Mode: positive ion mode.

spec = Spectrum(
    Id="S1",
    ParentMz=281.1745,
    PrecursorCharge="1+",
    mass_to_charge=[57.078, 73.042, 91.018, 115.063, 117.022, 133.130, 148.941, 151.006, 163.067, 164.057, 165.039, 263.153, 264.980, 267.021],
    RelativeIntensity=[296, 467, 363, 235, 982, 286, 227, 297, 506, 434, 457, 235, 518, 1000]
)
No confident formula. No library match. Eluted at 631 s.

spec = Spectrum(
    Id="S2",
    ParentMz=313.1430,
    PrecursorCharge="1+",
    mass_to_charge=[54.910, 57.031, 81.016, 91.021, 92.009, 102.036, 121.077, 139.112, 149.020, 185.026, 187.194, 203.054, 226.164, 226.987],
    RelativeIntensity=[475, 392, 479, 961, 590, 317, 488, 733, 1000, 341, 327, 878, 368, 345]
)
No confident formula. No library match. Eluted at 631 s.

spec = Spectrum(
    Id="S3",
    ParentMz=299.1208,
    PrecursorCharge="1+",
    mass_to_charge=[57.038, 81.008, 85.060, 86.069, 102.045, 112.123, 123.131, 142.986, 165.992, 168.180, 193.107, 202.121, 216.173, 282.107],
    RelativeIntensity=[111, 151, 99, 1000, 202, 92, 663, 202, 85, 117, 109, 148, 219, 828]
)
Tentative composition C17H19N2OS+. This scan alone may not settle the call. Much of the strong signal is not assigned to this ion. Eluted at 642 s.

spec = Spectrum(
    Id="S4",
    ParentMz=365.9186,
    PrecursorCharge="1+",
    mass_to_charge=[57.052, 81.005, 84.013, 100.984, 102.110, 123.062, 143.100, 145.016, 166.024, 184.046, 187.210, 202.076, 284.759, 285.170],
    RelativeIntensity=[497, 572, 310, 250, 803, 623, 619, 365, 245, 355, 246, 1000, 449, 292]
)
No confident formula. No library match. Eluted at 634 s.

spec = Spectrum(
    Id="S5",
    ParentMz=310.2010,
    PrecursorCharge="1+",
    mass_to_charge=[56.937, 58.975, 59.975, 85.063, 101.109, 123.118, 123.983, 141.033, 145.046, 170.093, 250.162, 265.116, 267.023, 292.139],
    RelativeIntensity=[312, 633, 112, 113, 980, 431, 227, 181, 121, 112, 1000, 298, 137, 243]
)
Tentative composition C17H28NO4+. This scan alone may not settle the call. Much of the strong signal is not assigned to this ion. Eluted at 642 s.

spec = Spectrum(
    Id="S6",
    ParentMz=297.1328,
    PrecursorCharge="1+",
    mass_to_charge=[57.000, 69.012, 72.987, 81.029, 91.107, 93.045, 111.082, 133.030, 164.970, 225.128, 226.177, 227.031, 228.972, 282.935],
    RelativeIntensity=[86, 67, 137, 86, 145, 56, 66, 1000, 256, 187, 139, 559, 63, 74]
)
No confident formula. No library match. Eluted at 642 s.

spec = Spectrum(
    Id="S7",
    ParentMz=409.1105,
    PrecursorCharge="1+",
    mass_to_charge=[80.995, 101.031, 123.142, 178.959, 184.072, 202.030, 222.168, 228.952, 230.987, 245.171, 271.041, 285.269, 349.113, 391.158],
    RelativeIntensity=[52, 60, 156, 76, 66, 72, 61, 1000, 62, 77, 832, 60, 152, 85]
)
Tentative composition C17H22NaO10+. Eluted at 634 s.

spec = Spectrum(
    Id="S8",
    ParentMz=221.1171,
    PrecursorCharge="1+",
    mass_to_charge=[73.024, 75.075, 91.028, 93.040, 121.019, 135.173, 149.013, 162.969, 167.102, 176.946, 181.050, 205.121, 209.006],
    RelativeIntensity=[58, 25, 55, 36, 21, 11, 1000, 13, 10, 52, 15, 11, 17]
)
Tentative composition C13H17O3+. This scan alone may not settle the call. Much of the strong signal is not assigned to this ion. Eluted at 641 s.

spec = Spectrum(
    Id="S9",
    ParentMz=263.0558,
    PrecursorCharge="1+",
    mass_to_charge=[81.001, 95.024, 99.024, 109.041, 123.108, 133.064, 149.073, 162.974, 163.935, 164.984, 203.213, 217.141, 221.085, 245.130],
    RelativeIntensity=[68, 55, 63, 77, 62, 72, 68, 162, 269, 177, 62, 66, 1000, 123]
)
No confident formula. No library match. Eluted at 632 s.

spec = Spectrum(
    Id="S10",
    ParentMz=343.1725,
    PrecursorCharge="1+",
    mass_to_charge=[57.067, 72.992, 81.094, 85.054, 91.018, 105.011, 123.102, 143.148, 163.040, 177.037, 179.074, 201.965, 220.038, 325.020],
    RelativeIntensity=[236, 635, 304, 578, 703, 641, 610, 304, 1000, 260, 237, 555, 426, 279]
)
No confident formula. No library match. Eluted at 635 s.

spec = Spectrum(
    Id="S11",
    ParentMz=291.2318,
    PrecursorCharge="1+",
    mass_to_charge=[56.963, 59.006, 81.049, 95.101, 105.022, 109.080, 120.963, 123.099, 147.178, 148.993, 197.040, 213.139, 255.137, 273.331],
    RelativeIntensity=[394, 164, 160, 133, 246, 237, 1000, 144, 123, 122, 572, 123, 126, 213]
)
Tentative composition C19H31O2+. Much of the strong signal is not assigned to this ion. Eluted at 633 s.

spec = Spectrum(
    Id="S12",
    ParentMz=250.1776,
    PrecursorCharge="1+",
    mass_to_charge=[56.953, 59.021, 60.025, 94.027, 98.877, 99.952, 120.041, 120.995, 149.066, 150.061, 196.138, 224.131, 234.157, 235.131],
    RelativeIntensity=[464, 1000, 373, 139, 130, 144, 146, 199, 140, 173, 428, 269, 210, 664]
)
Tentative composition C13H25NNaO2+. This ion alone may not settle the call. Much of the strong signal is not assigned to this ion. Eluted at 629 s.

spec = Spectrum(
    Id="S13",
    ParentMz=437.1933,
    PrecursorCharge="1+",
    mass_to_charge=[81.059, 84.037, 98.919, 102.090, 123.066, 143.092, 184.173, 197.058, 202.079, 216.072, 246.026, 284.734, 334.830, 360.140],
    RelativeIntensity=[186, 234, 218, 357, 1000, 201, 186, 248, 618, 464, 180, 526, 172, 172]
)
No confident formula. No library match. Eluted at 634 s.

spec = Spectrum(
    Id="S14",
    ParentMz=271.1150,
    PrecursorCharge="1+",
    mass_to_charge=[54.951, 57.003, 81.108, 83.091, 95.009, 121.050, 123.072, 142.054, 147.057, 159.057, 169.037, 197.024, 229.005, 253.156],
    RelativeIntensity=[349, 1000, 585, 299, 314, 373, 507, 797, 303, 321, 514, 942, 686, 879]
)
No confident formula. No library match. Eluted at 629 s.

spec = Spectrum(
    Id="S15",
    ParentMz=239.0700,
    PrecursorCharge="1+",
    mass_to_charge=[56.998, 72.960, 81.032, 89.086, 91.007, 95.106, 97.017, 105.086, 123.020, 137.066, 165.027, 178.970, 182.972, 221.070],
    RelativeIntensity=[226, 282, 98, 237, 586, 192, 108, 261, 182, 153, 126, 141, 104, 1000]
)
No confident formula. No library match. Eluted at 635 s.

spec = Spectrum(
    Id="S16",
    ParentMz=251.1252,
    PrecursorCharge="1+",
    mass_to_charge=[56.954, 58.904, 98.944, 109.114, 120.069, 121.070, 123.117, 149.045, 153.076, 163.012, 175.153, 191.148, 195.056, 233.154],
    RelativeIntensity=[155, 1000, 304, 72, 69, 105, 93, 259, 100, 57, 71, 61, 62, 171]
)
Tentative composition C12H20NaO4+. This ion alone may not settle the call. Much of the strong signal is not assigned to this ion. Eluted at 634 s.

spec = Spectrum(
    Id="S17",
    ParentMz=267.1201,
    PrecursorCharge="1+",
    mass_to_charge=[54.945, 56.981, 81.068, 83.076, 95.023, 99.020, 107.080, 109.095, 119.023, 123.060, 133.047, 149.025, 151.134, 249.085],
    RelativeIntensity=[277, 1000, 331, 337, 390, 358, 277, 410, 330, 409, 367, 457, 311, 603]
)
No confident formula. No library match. Eluted at 635 s.

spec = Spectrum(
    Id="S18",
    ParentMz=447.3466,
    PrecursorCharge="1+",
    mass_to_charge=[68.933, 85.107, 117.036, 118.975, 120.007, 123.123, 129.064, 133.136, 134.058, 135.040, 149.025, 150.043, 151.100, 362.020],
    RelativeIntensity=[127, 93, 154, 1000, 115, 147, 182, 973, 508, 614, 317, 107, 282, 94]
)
Tentative composition C28H47O4+. Much of the strong signal is not assigned to this ion. Eluted at 631 s.

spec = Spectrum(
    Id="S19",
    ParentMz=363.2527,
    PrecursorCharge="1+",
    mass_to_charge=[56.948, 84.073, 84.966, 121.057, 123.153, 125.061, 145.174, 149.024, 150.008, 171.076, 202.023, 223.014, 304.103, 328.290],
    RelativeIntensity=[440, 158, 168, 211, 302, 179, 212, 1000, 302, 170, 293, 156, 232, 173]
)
Tentative composition C22H35O4+. Much of the strong signal is not assigned to this ion. Eluted at 635 s.

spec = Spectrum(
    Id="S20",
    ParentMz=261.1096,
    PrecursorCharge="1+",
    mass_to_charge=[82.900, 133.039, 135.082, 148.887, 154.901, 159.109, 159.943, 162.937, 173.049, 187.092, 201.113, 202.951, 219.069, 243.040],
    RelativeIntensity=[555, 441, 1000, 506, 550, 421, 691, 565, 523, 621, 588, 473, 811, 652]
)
No confident formula. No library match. Eluted at 641 s.

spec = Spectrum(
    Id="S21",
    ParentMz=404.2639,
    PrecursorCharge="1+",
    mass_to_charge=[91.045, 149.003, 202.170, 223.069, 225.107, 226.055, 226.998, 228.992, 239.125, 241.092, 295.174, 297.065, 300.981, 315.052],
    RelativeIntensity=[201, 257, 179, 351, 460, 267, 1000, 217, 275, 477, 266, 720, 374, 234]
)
No confident formula. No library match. Eluted at 639 s.

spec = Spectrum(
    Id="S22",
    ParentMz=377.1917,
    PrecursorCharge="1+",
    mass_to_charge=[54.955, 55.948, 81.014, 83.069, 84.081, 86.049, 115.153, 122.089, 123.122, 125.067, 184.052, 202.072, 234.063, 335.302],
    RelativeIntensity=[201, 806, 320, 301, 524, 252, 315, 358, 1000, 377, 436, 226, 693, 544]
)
No confident formula. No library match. Eluted at 635 s.

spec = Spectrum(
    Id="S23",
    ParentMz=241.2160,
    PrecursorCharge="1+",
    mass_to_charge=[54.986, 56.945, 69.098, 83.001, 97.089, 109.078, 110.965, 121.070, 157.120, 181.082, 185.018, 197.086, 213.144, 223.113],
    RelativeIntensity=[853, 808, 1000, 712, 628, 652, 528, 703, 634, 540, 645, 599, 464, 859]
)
No confident formula. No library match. Eluted at 629 s.

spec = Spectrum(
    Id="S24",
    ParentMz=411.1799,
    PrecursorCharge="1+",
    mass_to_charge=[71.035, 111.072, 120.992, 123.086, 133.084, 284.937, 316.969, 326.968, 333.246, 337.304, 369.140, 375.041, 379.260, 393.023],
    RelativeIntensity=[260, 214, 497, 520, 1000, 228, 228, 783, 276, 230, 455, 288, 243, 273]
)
No confident formula. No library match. Eluted at 632 s.

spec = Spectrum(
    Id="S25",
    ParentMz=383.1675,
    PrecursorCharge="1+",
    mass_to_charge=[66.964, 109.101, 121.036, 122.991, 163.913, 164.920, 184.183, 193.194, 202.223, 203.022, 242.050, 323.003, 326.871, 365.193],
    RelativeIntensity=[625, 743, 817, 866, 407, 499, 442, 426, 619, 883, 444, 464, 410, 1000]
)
No confident formula. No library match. Eluted at 635 s.

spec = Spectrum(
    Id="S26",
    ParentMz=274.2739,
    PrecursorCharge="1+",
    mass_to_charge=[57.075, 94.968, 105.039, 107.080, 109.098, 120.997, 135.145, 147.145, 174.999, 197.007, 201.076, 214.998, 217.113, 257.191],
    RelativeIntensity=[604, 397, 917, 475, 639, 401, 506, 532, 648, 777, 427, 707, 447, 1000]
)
Tentative composition C16H36NO2+. Much of the strong signal is not assigned to this ion. Eluted at 637 s.

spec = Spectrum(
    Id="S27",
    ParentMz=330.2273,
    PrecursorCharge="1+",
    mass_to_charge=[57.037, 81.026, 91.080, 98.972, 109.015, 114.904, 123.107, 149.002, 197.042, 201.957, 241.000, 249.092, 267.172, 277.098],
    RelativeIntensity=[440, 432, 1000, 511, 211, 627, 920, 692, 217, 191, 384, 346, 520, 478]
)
Tentative composition C17H32NO5+. Much of the strong signal is not assigned to this ion. Eluted at 630 s.

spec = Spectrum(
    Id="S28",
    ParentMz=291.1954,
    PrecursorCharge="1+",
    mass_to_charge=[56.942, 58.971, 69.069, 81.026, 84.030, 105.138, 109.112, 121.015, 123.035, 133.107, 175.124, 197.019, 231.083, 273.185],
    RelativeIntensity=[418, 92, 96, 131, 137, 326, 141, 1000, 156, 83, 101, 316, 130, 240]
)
Tentative composition C18H27O3+. Much of the strong signal is not assigned to this ion. Eluted at 636 s.

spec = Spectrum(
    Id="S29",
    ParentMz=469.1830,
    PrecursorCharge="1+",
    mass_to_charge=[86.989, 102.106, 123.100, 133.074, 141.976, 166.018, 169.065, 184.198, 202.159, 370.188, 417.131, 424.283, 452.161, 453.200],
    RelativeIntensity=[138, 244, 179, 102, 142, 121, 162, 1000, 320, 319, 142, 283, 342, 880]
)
Tentative composition C24H30NaO8+. This ion alone may not settle the call. Much of the strong signal is not assigned to this ion. Eluted at 635 s.

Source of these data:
Organism: Homo sapiens
Mass spectrometer: Orbitrap Eclipse
Sample metadata: method: MS/MS in quadrupole linear ion trap; material: plasma (NIST SRM 1950 reference material)
Study: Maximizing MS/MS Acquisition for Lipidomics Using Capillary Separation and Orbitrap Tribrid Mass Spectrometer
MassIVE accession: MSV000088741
